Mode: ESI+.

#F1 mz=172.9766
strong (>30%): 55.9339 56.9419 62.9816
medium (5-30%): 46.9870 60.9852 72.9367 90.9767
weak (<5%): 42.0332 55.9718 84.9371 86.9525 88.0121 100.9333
Likely inorganic or metal-containing ion. Estimated probability 0.80. Eluted at 0.4 min.

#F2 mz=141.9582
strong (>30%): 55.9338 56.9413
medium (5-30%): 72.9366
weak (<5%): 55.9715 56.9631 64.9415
Likely inorganic or metal-containing ion. Estimated probability 0.80. Eluted at 0.4 min.

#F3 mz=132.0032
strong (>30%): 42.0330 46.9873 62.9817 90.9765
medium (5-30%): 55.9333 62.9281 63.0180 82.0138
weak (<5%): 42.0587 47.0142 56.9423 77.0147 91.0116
Likely inorganic or metal-containing ion. Estimated probability 0.80. Eluted at 0.4 min.

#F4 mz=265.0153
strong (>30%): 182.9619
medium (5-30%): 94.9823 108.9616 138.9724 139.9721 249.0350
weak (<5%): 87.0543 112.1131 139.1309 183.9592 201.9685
Likely inorganic or metal-containing ion. Estimated probability 0.80. Eluted at 0.4 min.

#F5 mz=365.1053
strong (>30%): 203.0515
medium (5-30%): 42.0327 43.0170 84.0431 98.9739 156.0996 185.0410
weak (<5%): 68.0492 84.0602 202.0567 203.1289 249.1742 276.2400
Ion C12H22NaO11+, likely [M+Na]+ of C12H22O11; structure open. Class: Organooxygen compounds. Estimated probability 0.81. Eluted at 0.5 min.
Assigned peaks: 203.0515: C6H12NaO6+ (C6H10O5 lost); 185.0410: C6H10NaO5+ (C6H12O6 lost); 43.0170: C2H3O+

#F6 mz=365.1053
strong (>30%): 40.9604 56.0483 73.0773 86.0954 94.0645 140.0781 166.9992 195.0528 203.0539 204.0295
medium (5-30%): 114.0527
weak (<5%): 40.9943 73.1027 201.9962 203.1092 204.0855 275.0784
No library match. Formula: undetermined. Precursor loses C6H10O5 to 203.0539. By mass alone: 94.0645 C6H8N+, 86.0954 C5H12N+, 56.0483 C3H6N+. Possible markers: 86.0954 (leucine or isoleucine immonium). Eluted at 0.6 min.

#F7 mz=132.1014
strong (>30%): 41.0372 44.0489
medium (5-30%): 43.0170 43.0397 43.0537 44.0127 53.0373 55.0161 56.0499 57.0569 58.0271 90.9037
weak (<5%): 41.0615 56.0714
Ion C6H14NO2+, likely [M+H]+ of C6H13NO2; structure open. Estimated probability 0.83. Eluted at 0.6 min.
Assigned peaks: 56.0499: C3H6N+ (C3H8O2 lost); 53.0373: C4H5+ (C2H9NO2 lost); 44.0489: C2H6N+ (C4H8O2 lost); 44.0127: CH2NO+ (C5H12O lost); 43.0537: C3H7+ (C3H7NO2 lost); 43.0170: C2H3O+ (C4H11NO lost)
Candidates for C6H13NO2 [M+H]+, with the chance of each: 14% Leucine, CC(C)CC(N)C(=O)O; 6% Norleucine, CCCCC(N)C(=O)O; 80% something else

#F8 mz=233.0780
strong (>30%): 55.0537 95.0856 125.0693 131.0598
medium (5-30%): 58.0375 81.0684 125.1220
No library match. Tentative formulas, best first: C9H9N6O2+ (score 0.09, explains 59%). By mass alone: 131.0598 C8H7N2+, 95.0856 C7H11+, 55.0537 C4H7+. Eluted at 0.6 min.

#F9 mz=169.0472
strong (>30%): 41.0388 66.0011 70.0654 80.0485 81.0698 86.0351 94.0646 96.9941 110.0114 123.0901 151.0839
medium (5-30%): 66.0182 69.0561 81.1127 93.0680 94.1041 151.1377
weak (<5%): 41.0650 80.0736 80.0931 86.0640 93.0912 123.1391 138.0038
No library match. Formula: undetermined. By mass alone: 41.0388 C3H5+. Eluted at 0.6 min.

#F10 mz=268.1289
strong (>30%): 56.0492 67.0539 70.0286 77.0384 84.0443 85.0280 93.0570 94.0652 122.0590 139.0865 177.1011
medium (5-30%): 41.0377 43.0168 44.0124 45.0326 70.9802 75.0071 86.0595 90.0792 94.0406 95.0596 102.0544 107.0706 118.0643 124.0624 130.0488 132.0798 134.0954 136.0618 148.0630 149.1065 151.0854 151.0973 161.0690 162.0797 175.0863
Ion C12H18N3O4+, likely [M+H]+ of C12H17N3O4; structure open. Estimated probability 0.77. Eluted at 0.7 min.
Assigned peaks: 177.1011: C10H13N2O+ (C2H5NO3 lost); 175.0863: C10H11N2O+ (C2H7NO3 lost); 151.0854: C8H11N2O+ (C4H7NO3 lost); 149.1065: C9H13N2+ (C3H5NO4 lost); 148.0630: C8H8N2O+•; 139.0865: C7H11N2O+ (C5H7NO3 lost); 136.0618: C7H8N2O+•; 134.0954: C9H12N+ (C3H6N2O4 lost); 132.0798: C9H10N+ (C3H8N2O4 lost); 130.0488: C5H8NO3+ (C7H10N2O lost); 122.0590: C7H8NO+ (C5H10N2O3 lost); 118.0643: C8H8N+ (C4H10N2O4 lost); 107.0706: C4H11O3+ (C8H7N3O lost); 102.0544: C4H8NO2+ (C8H10N2O2 lost); 95.0596: C5H7N2+ (C7H11NO4 lost); 94.0652: C6H8N+ (C6H10N2O4 lost); 94.0406: C4H4N3+ (C8H14O4 lost); 93.0570: C6H7N+•; 86.0595: C4H8NO+ (C8H10N2O3 lost); 85.0280: C4H5O2+ (C8H13N3O2 lost); 84.0443: C4H6NO+ (C8H12N2O3 lost); 77.0384: C6H5+ (C6H13N3O4 lost); 75.0071: C2H3O3+ (C10H15N3O lost); 70.0286: C3H4NO+ (C9H14N2O3 lost); 67.0539: C5H7+; 56.0492: C3H6N+; 45.0326: C2H5O+; 44.0124: CH2NO+; 43.0168: C2H3O+; 41.0377: C3H5+
Candidates for C12H17N3O4 [M+H]+, with the chance of each: 15% Agaritine, NC(CCC(=O)NNc1ccc(CO)cc1)C(=O)O; 3% Cc1cc(NC(=O)CCC(N)C(=O)O)cc(N)c1O (in silico); 82% something else

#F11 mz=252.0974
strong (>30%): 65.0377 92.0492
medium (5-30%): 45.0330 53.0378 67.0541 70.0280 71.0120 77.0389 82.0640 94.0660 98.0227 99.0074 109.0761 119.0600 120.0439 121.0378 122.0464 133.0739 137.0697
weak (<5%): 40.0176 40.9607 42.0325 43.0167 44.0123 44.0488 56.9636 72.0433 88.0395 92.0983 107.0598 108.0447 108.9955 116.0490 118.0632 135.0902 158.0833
Ion C11H14N3O4+, likely [M+H]+ of C11H13N3O4; structure open. Estimated probability 0.83. Eluted at 0.7 min.
Assigned peaks: 137.0697: C7H9N2O+ (C4H5NO3 lost); 135.0902: C8H11N2+ (C3H3NO4 lost); 120.0439: C7H6NO+ (C4H8N2O3 lost); 119.0600: C7H7N2+ (C4H7NO4 lost); 116.0490: C8H6N+ (C3H8N2O4 lost); 109.0761: C6H9N2+ (C5H5NO4 lost); 108.0447: C6H6NO+ (C5H8N2O3 lost); 99.0074: C4H3O3+ (C7H11N3O lost); 98.0227: C4H4NO2+ (C7H10N2O2 lost); 94.0660: C6H8N+ (C5H6N2O4 lost); 92.0492: C6H6N+ (C5H8N2O4 lost); 82.0640: C5H8N+ (C6H6N2O4 lost); 77.0389: C6H5+ (C5H9N3O4 lost); 71.0120: C3H3O2+ (C8H11N3O2 lost); 70.0280: C3H4NO+ (C8H10N2O3 lost); 67.0541: C5H7+ (C6H7N3O4 lost); 65.0377: C5H5+ (C6H9N3O4 lost); 53.0378: C4H5+ (C7H9N3O4 lost); 45.0330: C2H5O+; 44.0488: C2H6N+; 44.0123: CH2NO+; 42.0325: C2H4N+

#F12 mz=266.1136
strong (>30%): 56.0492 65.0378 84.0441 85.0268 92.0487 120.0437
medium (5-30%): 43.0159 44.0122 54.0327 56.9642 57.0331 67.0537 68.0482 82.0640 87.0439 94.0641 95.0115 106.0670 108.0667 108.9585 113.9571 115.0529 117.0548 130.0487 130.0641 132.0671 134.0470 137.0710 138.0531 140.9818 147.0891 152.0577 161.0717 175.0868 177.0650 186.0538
Ion C12H16N3O4+, likely [M+H]+ of C12H15N3O4; structure open. Class: Carboxylic acids and derivatives. Estimated probability 0.88. Eluted at 0.8 min.
Assigned peaks: 186.0538: C11H8NO2+ (CH8N2O2 lost); 177.0650: C9H9N2O2+ (C3H7NO2 lost); 175.0868: C10H11N2O+ (C2H5NO3 lost); 161.0717: C9H9N2O+ (C3H7NO3 lost); 152.0577: C7H8N2O2+•; 137.0710: C7H9N2O+ (C5H7NO3 lost); 132.0671: C8H8N2+•; 130.0641: C9H8N+ (C3H8N2O4 lost); 130.0487: C5H8NO3+ (C7H8N2O lost); 120.0437: C7H6NO+ (C5H10N2O3 lost); 117.0548: C5H9O3+ (C7H7N3O lost); 115.0529: C9H7+ (C3H9N3O4 lost); 108.0667: C6H8N2+•; 94.0641: C6H8N+ (C6H8N2O4 lost); 92.0487: C6H6N+ (C6H10N2O4 lost); 87.0439: C4H7O2+ (C8H9N3O2 lost); 84.0441: C4H6NO+ (C8H10N2O3 lost); 82.0640: C5H8N+ (C7H8N2O4 lost); 68.0482: C4H6N+ (C8H10N2O4 lost); 67.0537: C5H7+ (C7H9N3O4 lost); 65.0378: C5H5+; 57.0331: C3H5O+; 56.0492: C3H6N+; 54.0327: C3H4N+; 44.0122: CH2NO+
Candidates for C12H15N3O4 [M+H]+, with the chance of each: 10% NC(=O)c1ccc(NC(=O)CCC(N)C(=O)O)cc1 (in silico); 8% Agaritinal, NC(CCC(=O)NNc1ccc(C=O)cc1)C(=O)O; 4% NC(=O)c1cccc(NC(=O)CCC(N)C(=O)O)c1 (in silico); 78% something else

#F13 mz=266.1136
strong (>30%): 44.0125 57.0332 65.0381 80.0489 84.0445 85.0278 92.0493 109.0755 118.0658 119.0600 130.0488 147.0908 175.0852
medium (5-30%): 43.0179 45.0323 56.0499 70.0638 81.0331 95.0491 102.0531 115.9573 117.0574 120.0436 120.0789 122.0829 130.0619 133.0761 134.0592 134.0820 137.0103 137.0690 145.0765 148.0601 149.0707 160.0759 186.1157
Best ion formula, uncertain: C12H16N3O4+. Estimated probability 0.59. Eluted at 0.8 min.
Assigned peaks: 175.0852: C10H11N2O+ (C2H5NO3 lost); 160.0759: C10H10NO+ (C2H6N2O3 lost); 149.0707: C8H9N2O+ (C4H7NO3 lost); 148.0601: C5H10NO4+ (C7H6N2 lost); 147.0908: C9H11N2+ (C3H5NO4 lost); 145.0765: C9H9N2+ (C3H7NO4 lost); 134.0592: C8H8NO+ (C4H8N2O3 lost); 133.0761: C8H9N2+ (C4H7NO4 lost); 130.0488: C5H8NO3+ (C7H8N2O lost); 122.0829: C7H10N2+•; 120.0436: C7H6NO+ (C5H10N2O3 lost); 119.0600: C7H7N2+ (C5H9NO4 lost); 118.0658: C8H8N+ (C4H8N2O4 lost); 117.0574: C8H7N+•; 109.0755: C6H9N2+ (C6H7NO4 lost); 95.0491: C6H7O+ (C6H9N3O3 lost); 92.0493: C6H6N+ (C6H10N2O4 lost); 85.0278: C4H5O2+ (C8H11N3O2 lost); 84.0445: C4H6NO+ (C8H10N2O3 lost); 81.0331: C5H5O+ (C7H11N3O3 lost); 80.0489: C5H6N+ (C7H10N2O4 lost); 70.0638: C4H8N+ (C8H8N2O4 lost); 65.0381: C5H5+; 57.0332: C3H5O+; 56.0499: C3H6N+; 44.0125: CH2NO+; 43.0179: C2H3O+
Candidates for C12H15N3O4 [M+H]+, with the chance of each: 7% Agaritinal, NC(CCC(=O)NNc1ccc(C=O)cc1)C(=O)O; 4% CC(NC(=O)CNC(=O)Cc1cccnc1)C(=O)O (in silico); 89% something else

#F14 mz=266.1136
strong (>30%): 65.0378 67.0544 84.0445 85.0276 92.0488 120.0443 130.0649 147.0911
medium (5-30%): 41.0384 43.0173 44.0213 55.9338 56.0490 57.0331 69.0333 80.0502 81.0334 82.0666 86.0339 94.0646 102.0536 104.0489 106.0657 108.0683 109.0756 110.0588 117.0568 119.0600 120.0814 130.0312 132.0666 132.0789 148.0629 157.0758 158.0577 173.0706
Best ion formula, uncertain: C12H16N3O4+. Estimated probability 0.59. Eluted at 0.9 min.
Assigned peaks: 173.0706: C10H9N2O+ (C2H7NO3 lost); 157.0758: C10H9N2+ (C2H7NO4 lost); 148.0629: C8H8N2O+•; 147.0911: C9H11N2+ (C3H5NO4 lost); 130.0649: C9H8N+ (C3H8N2O4 lost); 120.0814: C8H10N+ (C4H6N2O4 lost); 120.0443: C7H6NO+ (C5H10N2O3 lost); 119.0600: C7H7N2+ (C5H9NO4 lost); 117.0568: C8H7N+•; 110.0588: C6H8NO+ (C6H8N2O3 lost); 109.0756: C6H9N2+ (C6H7NO4 lost); 108.0683: C6H8N2+•; 106.0657: C7H8N+ (C5H8N2O4 lost); 104.0489: C7H6N+ (C5H10N2O4 lost); 102.0536: C4H8NO2+ (C8H8N2O2 lost); 94.0646: C6H8N+ (C6H8N2O4 lost); 92.0488: C6H6N+ (C6H10N2O4 lost); 85.0276: C4H5O2+ (C8H11N3O2 lost); 84.0445: C4H6NO+ (C8H10N2O3 lost); 81.0334: C5H5O+ (C7H11N3O3 lost); 80.0502: C5H6N+ (C7H10N2O4 lost); 69.0333: C4H5O+ (C8H11N3O3 lost); 67.0544: C5H7+ (C7H9N3O4 lost); 65.0378: C5H5+; 57.0331: C3H5O+; 56.0490: C3H6N+; 43.0173: C2H3O+; 41.0384: C3H5+

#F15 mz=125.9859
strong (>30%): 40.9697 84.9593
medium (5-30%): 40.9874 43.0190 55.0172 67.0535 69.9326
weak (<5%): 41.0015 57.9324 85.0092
Likely inorganic or metal-containing ion. This scan alone may not settle the call. Estimated probability 0.76. Eluted at 0.9 min.

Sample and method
Sample origin: Thapsia garganica
Preparation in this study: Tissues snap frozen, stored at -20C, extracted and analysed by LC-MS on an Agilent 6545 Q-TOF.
Project: Thapsia Chemical Defense
